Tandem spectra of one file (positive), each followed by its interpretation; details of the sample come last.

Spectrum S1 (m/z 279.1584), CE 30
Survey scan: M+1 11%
ms2 = [(57.0698, 63, "C4H9+"), (71.0855, 38), (80.9475, 69), (141.1856, 16), (149.0229, 999, "C8H5O3+"), (167.0338, 33), (167.0849, 21), (195.0795, 18), (195.1219, 19), (223.0743, 37)]
Interpretation: Tentatively MEHP, CCCCC(CC)COC(=O)c1ccccc1C(=O)O (C16H22O4, [M+H]+). Eluted at 498 s.
Structure candidates for C16H22O4 [M+H]+, most likely first: MEHP, CCCCC(CC)COC(=O)c1ccccc1C(=O)O 65%; Octyl hydrogen phthalate, CCCCCCCCOC(=O)c1ccccc1C(=O)O 4%; other 31%

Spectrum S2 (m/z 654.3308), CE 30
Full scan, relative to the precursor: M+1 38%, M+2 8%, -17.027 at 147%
ms2 = [(57.0698, 87, "C4H9+"), (92.0087, 87), (147.1162, 52, "C11H15+"), (337.0234, 291, "C11H15O8P2+"), (393.0861, 269, "C15H23O8P2+"), (469.1140, 113), (525.1781, 559, "C25H35O8P2+"), (581.1558, 49), (581.2406, 999, "C29H43O8P2+"), (637.3055, 310, "C33H51O8P2+")]
Interpretation: Tentatively CC(C)(C)c1ccc(OP2(=O)OCC3(CO2)COP(=O)(Oc2ccc(C(C)(C)C)cc2C(C)(C)C)OC3)c(C(C)(C)C)c1 (C33H50O8P2, [M+NH4]+). Eluted at 490 s.
Structure candidates for C33H50O8P2 [M+NH4]+, most likely first: CC(C)(C)c1ccc(OP2(=O)OCC3(CO2)COP(=O)(Oc2ccc(C(C)(C)C)cc2C(C)(C)C)OC3)c(C(C)(C)C)c1 65%; other 35%

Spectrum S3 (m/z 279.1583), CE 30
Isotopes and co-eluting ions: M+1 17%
ms2 = [(57.0698, 67, "C4H9+"), (58.0205, 14), (71.0854, 36), (80.9477, 70), (143.8299, 22), (144.9039, 19), (149.0229, 999, "C8H5O3+"), (167.0329, 28), (195.0808, 30), (223.0744, 59)]
Interpretation: C16H23O4+; most likely C16H22O4 as [M+H]+. No structure assigned. Eluted at 491 s.
Structure candidates for C16H22O4 [M+H]+, most likely first: Dibutyl phthalate, CCCCOC(=O)c1ccccc1C(=O)OCCCC 30%; Diisobutyl phthalate, CC(C)COC(=O)c1ccccc1C(=O)OCC(C)C 17%; other 53%

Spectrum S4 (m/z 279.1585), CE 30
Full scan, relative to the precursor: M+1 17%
ms2 = [(53.9892, 14), (57.0698, 73, "C4H9+"), (71.0851, 38), (80.9475, 67), (149.0229, 999, "C8H5O3+"), (195.0796, 27), (218.7566, 20), (223.0754, 45)]
Interpretation: C16H23O4+; most likely C16H22O4 as [M+H]+. No structure assigned. Class: Benzene and substituted derivatives. Eluted at 484 s.
Structure candidates for C16H22O4 [M+H]+, most likely first: Dibutyl phthalate, CCCCOC(=O)c1ccccc1C(=O)OCCCC 30%; Diisobutyl phthalate, CC(C)COC(=O)c1ccccc1C(=O)OCC(C)C 17%; other 53%

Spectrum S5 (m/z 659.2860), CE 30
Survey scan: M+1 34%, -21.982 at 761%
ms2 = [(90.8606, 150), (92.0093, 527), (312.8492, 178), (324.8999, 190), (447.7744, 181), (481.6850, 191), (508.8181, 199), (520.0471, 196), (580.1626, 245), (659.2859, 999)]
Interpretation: Ion formula probably C33H50NaO8P2+. Another ion of the same compound would help confirm this. Some main peaks are unassigned, so the spectrum may be mixed. Eluted at 490 s.

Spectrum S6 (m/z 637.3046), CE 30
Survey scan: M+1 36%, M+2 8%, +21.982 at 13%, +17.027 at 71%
ms2 = [(57.0699, 268, "C4H9+"), (83.0490, 151, "C5H7O+"), (147.1167, 169, "C11H15+"), (239.0459, 78, "C11H12O4P+"), (337.0231, 679, "C11H15O8P2+"), (393.0847, 477, "C15H23O8P2+"), (469.1161, 197, "C21H27O8P2+"), (525.1777, 657, "C25H35O8P2+"), (581.2405, 999, "C29H43O8P2+"), (637.3052, 126, "precursor")]
Interpretation: Tentatively CC(C)(C)c1ccc(OP2(=O)OCC3(CO2)COP(=O)(Oc2ccc(C(C)(C)C)cc2C(C)(C)C)OC3)c(C(C)(C)C)c1 (C33H50O8P2, [M+H]+). Eluted at 476 s.
Structure candidates for C33H50O8P2 [M+H]+, most likely first: CC(C)(C)c1ccc(OP2(=O)OCC3(CO2)COP(=O)(Oc2ccc(C(C)(C)C)cc2C(C)(C)C)OC3)c(C(C)(C)C)c1 65%; other 35%

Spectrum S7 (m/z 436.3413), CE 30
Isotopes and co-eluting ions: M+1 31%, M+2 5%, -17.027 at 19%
ms2 = [(57.0700, 104, "C4H9+"), (71.0854, 134, "C5H11+"), (149.0230, 999, "C8H5O3+"), (167.0338, 108, "C8H7O4+"), (179.0680, 45), (194.8707, 53), (215.2018, 46), (283.1812, 51), (389.7280, 48)]
Interpretation: C26H46NO4+; most likely C26H42O4 as [M+NH4]+. No structure assigned. Eluted at 477 s.
Structure candidates for C26H42O4 [M+NH4]+, most likely first: Dinonyl phthalate, CCCCCCCCCOC(=O)c1ccccc1C(=O)OCCCCCCCCC 11%; Octyl decyl phthalate, CCCCCCCCCCOC(=O)c1ccccc1C(=O)OCCCCCCCC 5%; 1-O-heptyl 2-O-undecyl benzene-1,2-dicarboxylate, CCCCCCCCCCCOC(=O)c1ccccc1C(=O)OCCCCCCC 4%; bis(2-ethylheptyl) benzene-1,2-dicarboxylate, CCCCCC(CC)COC(=O)c1ccccc1C(=O)OCC(CC)CCCCC 3%; other 77%

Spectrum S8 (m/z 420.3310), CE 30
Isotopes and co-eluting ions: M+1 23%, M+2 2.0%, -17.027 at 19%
ms2 = [(57.0700, 160, "C4H9+ from *CCCC"), (71.0853, 16), (92.0088, 16), (120.8750, 14), (171.1374, 999, "C10H19O2+ from *CCOC(=O)C(CC)CCCC"), (274.9527, 14)]
Interpretation: Likely Triethylene glycol bis(2-ethylhexanoate), CCCCC(CC)C(=O)OCCOCCOCCOC(=O)C(CC)CCCC (C22H42O6, [M+NH4]+). Eluted at 500 s.
Structure candidates for C22H42O6 [M+NH4]+, most likely first: Triethylene glycol bis(2-ethylhexanoate), CCCCC(CC)C(=O)OCCOCCOCCOC(=O)C(CC)CCCC 77%; other 23%

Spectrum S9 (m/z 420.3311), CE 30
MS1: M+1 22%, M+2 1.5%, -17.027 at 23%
ms2 = [(57.0699, 105, "C4H9+ from *CCCC"), (57.0724, 16), (77.0385, 14), (92.0097, 25), (149.0231, 19), (171.1377, 999, "C10H19O2+ from *CCOC(=O)C(CC)CCCC")]
Interpretation: Likely Triethylene glycol bis(2-ethylhexanoate), CCCCC(CC)C(=O)OCCOCCOCCOC(=O)C(CC)CCCC (C22H42O6, [M+NH4]+). Eluted at 494 s.
Structure candidates for C22H42O6 [M+NH4]+, most likely first: Triethylene glycol bis(2-ethylhexanoate), CCCCC(CC)C(=O)OCCOCCOCCOC(=O)C(CC)CCCC 77%; other 23%

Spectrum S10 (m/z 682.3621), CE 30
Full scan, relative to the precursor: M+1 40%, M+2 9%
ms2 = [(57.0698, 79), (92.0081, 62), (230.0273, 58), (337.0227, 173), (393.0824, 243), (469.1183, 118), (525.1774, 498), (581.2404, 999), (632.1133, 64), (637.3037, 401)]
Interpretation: Mass differences fit C2H7N to 637.3037. Low-mass fragments fit 57.0698 C4H9+. Eluted at 493 s.

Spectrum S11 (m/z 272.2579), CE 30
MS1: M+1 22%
ms2 = [(57.0700, 96, "C4H9+"), (58.0652, 114, "C3H8N+"), (71.0854, 90, "C5H11+"), (86.0600, 119, "C4H8NO+"), (92.0095, 49), (104.0703, 999, "C4H10NO2+"), (178.1211, 41), (272.2570, 148, "precursor")]
Interpretation: Likely 2-(Dodecyldimethylammonio)acetate, CCCCCCCCCCCC[N+](C)(C)CC(=O)[O-] or a close isomer (C16H33NO2, [M+H]+). Eluted at 481 s.
Structure candidates for C16H33NO2 [M+H]+, most likely first: 2-(Dodecyldimethylammonio)acetate, CCCCCCCCCCCC[N+](C)(C)CC(=O)[O-] 81%; other 19%

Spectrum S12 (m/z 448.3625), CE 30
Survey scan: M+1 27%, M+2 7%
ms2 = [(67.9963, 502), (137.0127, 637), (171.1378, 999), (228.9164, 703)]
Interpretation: Ion formula probably C24H50NO6+. Some main peaks are unassigned, so the spectrum may be mixed. Eluted at 480 s.

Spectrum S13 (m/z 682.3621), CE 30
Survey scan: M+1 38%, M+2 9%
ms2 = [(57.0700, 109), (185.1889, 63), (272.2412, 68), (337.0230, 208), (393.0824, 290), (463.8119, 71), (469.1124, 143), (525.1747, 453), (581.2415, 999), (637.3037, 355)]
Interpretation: Mass differences fit C2H7N to 637.3037. Low-mass fragments fit 57.0700 C4H9+. Eluted at 480 s.

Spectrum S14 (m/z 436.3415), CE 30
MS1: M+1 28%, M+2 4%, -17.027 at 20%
ms2 = [(57.0700, 55, "C4H9+"), (71.0854, 125, "C5H11+"), (149.0229, 999, "C8H5O3+"), (167.0331, 137, "C8H7O4+"), (216.9940, 41), (257.0407, 49), (365.8904, 48)]
Interpretation: C26H46NO4+; most likely C26H42O4 as [M+NH4]+. No structure assigned. Class: Benzene and substituted derivatives. Eluted at 483 s.
Structure candidates for C26H42O4 [M+NH4]+, most likely first: Dinonyl phthalate, CCCCCCCCCOC(=O)c1ccccc1C(=O)OCCCCCCCCC 11%; Octyl decyl phthalate, CCCCCCCCCCOC(=O)c1ccccc1C(=O)OCCCCCCCC 5%; 1-O-heptyl 2-O-undecyl benzene-1,2-dicarboxylate, CCCCCCCCCCCOC(=O)c1ccccc1C(=O)OCCCCCCC 4%; bis(2-ethylheptyl) benzene-1,2-dicarboxylate, CCCCCC(CC)COC(=O)c1ccccc1C(=O)OCC(CC)CCCCC 3%; other 77%

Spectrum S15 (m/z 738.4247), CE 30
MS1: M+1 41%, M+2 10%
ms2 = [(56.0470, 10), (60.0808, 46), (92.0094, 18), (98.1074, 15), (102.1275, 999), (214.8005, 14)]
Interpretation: Ranked ion formulas (unconfirmed): C35H64NO15+, score 0.20. Low-mass fragments fit 102.1275 C6H16N+. Eluted at 474 s.

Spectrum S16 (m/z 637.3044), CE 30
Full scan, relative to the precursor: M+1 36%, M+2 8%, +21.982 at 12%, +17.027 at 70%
ms2 = [(57.0699, 224, "C4H9+"), (83.0489, 125, "C5H7O+"), (147.1166, 154, "C11H15+"), (239.0474, 107), (337.0227, 714, "C11H15O8P2+"), (393.0851, 405, "C15H23O8P2+"), (469.1172, 243, "C21H27O8P2+"), (525.1778, 619, "C25H35O8P2+"), (581.2408, 999, "C29H43O8P2+"), (637.3017, 100, "precursor")]
Interpretation: Tentatively CC(C)(C)c1ccc(OP2(=O)OCC3(CO2)COP(=O)(Oc2ccc(C(C)(C)C)cc2C(C)(C)C)OC3)c(C(C)(C)C)c1 (C33H50O8P2, [M+H]+). Eluted at 489 s.
Structure candidates for C33H50O8P2 [M+H]+, most likely first: CC(C)(C)c1ccc(OP2(=O)OCC3(CO2)COP(=O)(Oc2ccc(C(C)(C)C)cc2C(C)(C)C)OC3)c(C(C)(C)C)c1 65%; other 35%

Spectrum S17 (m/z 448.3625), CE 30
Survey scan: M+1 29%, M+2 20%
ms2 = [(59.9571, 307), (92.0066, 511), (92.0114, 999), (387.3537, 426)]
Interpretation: Ion formula probably C24H50NO6+. A better scan would help confirm this. Eluted at 474 s.

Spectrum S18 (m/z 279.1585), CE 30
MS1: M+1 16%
ms2 = [(57.0698, 50, "C4H9+"), (71.0854, 44, "C5H11+"), (80.9475, 79), (92.0103, 23), (149.0229, 999, "C8H5O3+"), (167.0335, 20), (194.1723, 20), (219.0557, 25), (223.0755, 31), (244.1133, 21)]
Interpretation: Tentatively MEHP, CCCCC(CC)COC(=O)c1ccccc1C(=O)O (C16H22O4, [M+H]+). Eluted at 478 s.
Structure candidates for C16H22O4 [M+H]+, most likely first: MEHP, CCCCC(CC)COC(=O)c1ccccc1C(=O)O 65%; Octyl hydrogen phthalate, CCCCCCCCOC(=O)c1ccccc1C(=O)O 4%; other 31%

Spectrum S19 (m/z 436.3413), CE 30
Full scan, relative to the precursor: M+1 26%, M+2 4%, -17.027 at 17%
ms2 = [(57.0699, 110, "C4H9+"), (58.9005, 45), (71.0854, 105, "C5H11+"), (92.0119, 90), (149.0228, 999, "C8H5O3+"), (167.0334, 105, "C8H7O4+"), (178.8798, 56), (234.0839, 52)]
Interpretation: C26H46NO4+; most likely C26H42O4 as [M+NH4]+. No structure assigned. Eluted at 496 s.
Structure candidates for C26H42O4 [M+NH4]+, most likely first: Dinonyl phthalate, CCCCCCCCCOC(=O)c1ccccc1C(=O)OCCCCCCCCC 11%; Octyl decyl phthalate, CCCCCCCCCCOC(=O)c1ccccc1C(=O)OCCCCCCCC 5%; 1-O-heptyl 2-O-undecyl benzene-1,2-dicarboxylate, CCCCCCCCCCCOC(=O)c1ccccc1C(=O)OCCCCCCC 4%; bis(2-ethylheptyl) benzene-1,2-dicarboxylate, CCCCCC(CC)COC(=O)c1ccccc1C(=O)OCC(CC)CCCCC 3%; other 77%

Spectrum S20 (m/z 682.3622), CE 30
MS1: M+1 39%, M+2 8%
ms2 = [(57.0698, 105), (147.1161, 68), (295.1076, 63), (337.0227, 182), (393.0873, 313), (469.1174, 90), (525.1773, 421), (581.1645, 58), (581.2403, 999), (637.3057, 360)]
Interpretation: Ranked ion formulas (unconfirmed): C35H58NO8P2+, score 0.56. If right, neutral C35H57NO8P2, [M+H]+. Assuming C35H58NO8P2+: peaks explained: 637.3057 C33H51O8P2+, 581.2403 C29H43O8P2+, 525.1773 C25H35O8P2+, 469.1174 C21H27O8P2+, 337.0227 C11H15O8P2+, 295.1076 C15H20O4P+, 147.1161 C11H15+, 57.0698 C4H9+. Eluted at 486 s.

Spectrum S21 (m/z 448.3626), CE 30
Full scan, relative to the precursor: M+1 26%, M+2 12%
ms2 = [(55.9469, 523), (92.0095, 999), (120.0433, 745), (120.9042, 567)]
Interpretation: Ion formula probably C24H50NO6+. Eluted at 494 s.

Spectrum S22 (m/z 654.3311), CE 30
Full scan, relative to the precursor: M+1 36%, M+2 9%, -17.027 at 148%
ms2 = [(57.0700, 134, "C4H9+"), (92.0085, 98), (147.1167, 114, "C11H15+"), (239.0473, 95), (337.0226, 347, "C11H15O8P2+"), (393.0861, 312, "C15H23O8P2+"), (469.1162, 165, "C21H27O8P2+"), (525.1772, 513, "C25H35O8P2+"), (581.2399, 999, "C29H43O8P2+"), (637.3050, 358, "C33H51O8P2+")]
Interpretation: Tentatively CC(C)(C)c1ccc(OP2(=O)OCC3(CO2)COP(=O)(Oc2ccc(C(C)(C)C)cc2C(C)(C)C)OC3)c(C(C)(C)C)c1 (C33H50O8P2, [M+NH4]+). Eluted at 484 s.
Structure candidates for C33H50O8P2 [M+NH4]+, most likely first: CC(C)(C)c1ccc(OP2(=O)OCC3(CO2)COP(=O)(Oc2ccc(C(C)(C)C)cc2C(C)(C)C)OC3)c(C(C)(C)C)c1 65%; other 35%

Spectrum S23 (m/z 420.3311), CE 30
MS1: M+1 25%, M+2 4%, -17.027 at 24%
ms2 = [(57.0700, 146, "C4H9+ from *CCCC"), (75.0723, 13), (92.0078, 33), (123.1190, 13), (171.1374, 999, "C10H19O2+ from *CCOC(=O)C(CC)CCCC"), (266.2752, 16), (274.7032, 15), (310.3455, 15), (347.8914, 17)]
Interpretation: Likely Triethylene glycol bis(2-ethylhexanoate), CCCCC(CC)C(=O)OCCOCCOCCOC(=O)C(CC)CCCC (C22H42O6, [M+NH4]+). Eluted at 487 s.
Structure candidates for C22H42O6 [M+NH4]+, most likely first: Triethylene glycol bis(2-ethylhexanoate), CCCCC(CC)C(=O)OCCOCCOCCOC(=O)C(CC)CCCC 77%; other 23%

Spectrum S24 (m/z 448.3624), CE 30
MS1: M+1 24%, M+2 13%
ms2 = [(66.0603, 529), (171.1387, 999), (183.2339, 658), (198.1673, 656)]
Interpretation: Ion formula probably C24H50NO6+. Some main peaks are unassigned, so the spectrum may be mixed. Eluted at 500 s.

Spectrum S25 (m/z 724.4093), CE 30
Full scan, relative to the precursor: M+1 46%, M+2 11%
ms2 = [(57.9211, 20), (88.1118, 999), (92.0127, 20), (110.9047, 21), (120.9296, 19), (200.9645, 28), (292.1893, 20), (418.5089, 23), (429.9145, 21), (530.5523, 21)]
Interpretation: Ranked ion formulas (unconfirmed): C38H64NO8P2+, score 0.36; C34H62NO15+, score 0.14. Low-mass fragments fit 88.1118 C5H14N+. Eluted at 493 s.

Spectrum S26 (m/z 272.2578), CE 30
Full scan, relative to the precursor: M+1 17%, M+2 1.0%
ms2 = [(57.0699, 135, "C4H9+"), (58.0652, 59, "C3H8N+"), (71.0854, 68, "C5H11+"), (71.9386, 18), (85.1009, 40, "C6H13+"), (86.0598, 76, "C4H8NO+"), (92.0111, 21), (104.0703, 999, "C4H10NO2+"), (147.8430, 19), (272.2571, 166, "precursor")]
Interpretation: Likely 2-(Dodecyldimethylammonio)acetate, CCCCCCCCCCCC[N+](C)(C)CC(=O)[O-] or a close isomer (C16H33NO2, [M+H]+). Eluted at 474 s.
Structure candidates for C16H33NO2 [M+H]+, most likely first: 2-(Dodecyldimethylammonio)acetate, CCCCCCCCCCCC[N+](C)(C)CC(=O)[O-] 81%; other 19%

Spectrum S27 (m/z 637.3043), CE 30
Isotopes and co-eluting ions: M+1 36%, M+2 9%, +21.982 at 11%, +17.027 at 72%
ms2 = [(57.0699, 186, "C4H9+"), (83.0489, 99, "C5H7O+"), (147.1167, 218, "C11H15+"), (239.0473, 101), (337.0228, 660, "C11H15O8P2+"), (393.0849, 439, "C15H23O8P2+"), (469.1172, 211, "C21H27O8P2+"), (525.1773, 610, "C25H35O8P2+"), (581.2402, 999, "C29H43O8P2+"), (637.3076, 95, "precursor")]
Interpretation: Tentatively CC(C)(C)c1ccc(OP2(=O)OCC3(CO2)COP(=O)(Oc2ccc(C(C)(C)C)cc2C(C)(C)C)OC3)c(C(C)(C)C)c1 (C33H50O8P2, [M+H]+). Class: Organic phosphoric acids and derivatives. Eluted at 496 s.
Structure candidates for C33H50O8P2 [M+H]+, most likely first: CC(C)(C)c1ccc(OP2(=O)OCC3(CO2)COP(=O)(Oc2ccc(C(C)(C)C)cc2C(C)(C)C)OC3)c(C(C)(C)C)c1 65%; other 35%

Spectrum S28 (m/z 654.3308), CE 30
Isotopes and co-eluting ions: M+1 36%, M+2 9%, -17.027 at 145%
ms2 = [(57.0699, 121, "C4H9+"), (83.0489, 52, "C5H7O+"), (147.1168, 82, "C11H15+"), (239.0461, 42, "C11H12O4P+"), (337.0225, 283, "C11H15O8P2+"), (393.0842, 235, "C15H23O8P2+"), (469.1184, 134), (525.1773, 415, "C25H35O8P2+"), (581.2408, 999, "C29H43O8P2+"), (637.3038, 345, "C33H51O8P2+")]
Interpretation: Tentatively CC(C)(C)c1ccc(OP2(=O)OCC3(CO2)COP(=O)(Oc2ccc(C(C)(C)C)cc2C(C)(C)C)OC3)c(C(C)(C)C)c1 (C33H50O8P2, [M+NH4]+). Eluted at 496 s.
Structure candidates for C33H50O8P2 [M+NH4]+, most likely first: CC(C)(C)c1ccc(OP2(=O)OCC3(CO2)COP(=O)(Oc2ccc(C(C)(C)C)cc2C(C)(C)C)OC3)c(C(C)(C)C)c1 66%; other 34%

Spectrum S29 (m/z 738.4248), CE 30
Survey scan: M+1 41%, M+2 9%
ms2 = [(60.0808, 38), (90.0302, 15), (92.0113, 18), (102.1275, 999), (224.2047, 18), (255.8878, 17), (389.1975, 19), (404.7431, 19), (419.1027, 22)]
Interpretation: Ranked ion formulas (unconfirmed): C35H64NO15+, score 0.25. Low-mass fragments fit 102.1275 C6H16N+. Eluted at 487 s.

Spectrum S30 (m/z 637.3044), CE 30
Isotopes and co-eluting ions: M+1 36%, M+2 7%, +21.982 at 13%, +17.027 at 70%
ms2 = [(57.0701, 249, "C4H9+"), (83.0492, 107, "C5H7O+"), (147.1162, 137, "C11H15+"), (239.0464, 77, "C11H12O4P+"), (337.0218, 499, "C11H15O8P2+"), (393.0855, 378, "C15H23O8P2+"), (469.1160, 163, "C21H27O8P2+"), (525.1805, 564, "C25H35O8P2+"), (581.2437, 999), (637.3029, 97, "precursor")]
Interpretation: Ion formula probably C33H51O8P2+. Eluted at 483 s.

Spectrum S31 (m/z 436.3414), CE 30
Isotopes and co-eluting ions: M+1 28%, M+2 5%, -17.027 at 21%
ms2 = [(57.0700, 91, "C4H9+"), (71.0855, 128, "C5H11+"), (92.0094, 104), (149.0229, 999, "C8H5O3+"), (167.0336, 122, "C8H7O4+")]
Interpretation: C26H46NO4+; most likely C26H42O4 as [M+NH4]+. No structure assigned. Class: Benzene and substituted derivatives. Eluted at 490 s.
Structure candidates for C26H42O4 [M+NH4]+, most likely first: Dinonyl phthalate, CCCCCCCCCOC(=O)c1ccccc1C(=O)OCCCCCCCCC 11%; Octyl decyl phthalate, CCCCCCCCCCOC(=O)c1ccccc1C(=O)OCCCCCCCC 5%; 1-O-heptyl 2-O-undecyl benzene-1,2-dicarboxylate, CCCCCCCCCCCOC(=O)c1ccccc1C(=O)OCCCCCCC 4%; bis(2-ethylheptyl) benzene-1,2-dicarboxylate, CCCCCC(CC)COC(=O)c1ccccc1C(=O)OCC(CC)CCCCC 3%; other 77%

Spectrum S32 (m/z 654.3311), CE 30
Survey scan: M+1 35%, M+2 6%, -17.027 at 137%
ms2 = [(57.0701, 127, "C4H9+"), (147.1168, 100, "C11H15+"), (174.8793, 37), (239.0463, 60, "C11H12O4P+"), (337.0227, 257, "C11H15O8P2+"), (393.0855, 242, "C15H23O8P2+"), (469.1173, 131, "C21H27O8P2+"), (525.1773, 435, "C25H35O8P2+"), (581.2404, 999, "C29H43O8P2+"), (637.3036, 302, "C33H51O8P2+")]
Interpretation: Tentatively CC(C)(C)c1ccc(OP2(=O)OCC3(CO2)COP(=O)(Oc2ccc(C(C)(C)C)cc2C(C)(C)C)OC3)c(C(C)(C)C)c1 (C33H50O8P2, [M+NH4]+). Eluted at 477 s.
Structure candidates for C33H50O8P2 [M+NH4]+, most likely first: CC(C)(C)c1ccc(OP2(=O)OCC3(CO2)COP(=O)(Oc2ccc(C(C)(C)C)cc2C(C)(C)C)OC3)c(C(C)(C)C)c1 65%; other 35%

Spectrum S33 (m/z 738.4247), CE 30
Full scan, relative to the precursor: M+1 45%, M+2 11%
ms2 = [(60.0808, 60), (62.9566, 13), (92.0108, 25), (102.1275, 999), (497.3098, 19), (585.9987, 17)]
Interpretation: Ranked ion formulas (unconfirmed): C35H64NO15+, score 0.20. Low-mass fragments fit 102.1275 C6H16N+, 60.0808 C3H10N+. Eluted at 493 s.

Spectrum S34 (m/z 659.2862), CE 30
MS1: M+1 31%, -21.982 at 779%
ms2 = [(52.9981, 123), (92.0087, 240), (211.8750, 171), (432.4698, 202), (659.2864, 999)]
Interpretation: Ion formula probably C33H50NaO8P2+. Another ion of the same compound would help confirm this. Eluted at 497 s.

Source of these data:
Species: Mus musculus
Acquired on: Thermo Q Exactive Orbitrap
Time: 96 h
Treatment: iso-FA 16:0[D7] tracer
Strain: 3T3-L1
Dose: 100 uM
Cobalamin: 500 nM
Genotype: Bckdha knockout
Material: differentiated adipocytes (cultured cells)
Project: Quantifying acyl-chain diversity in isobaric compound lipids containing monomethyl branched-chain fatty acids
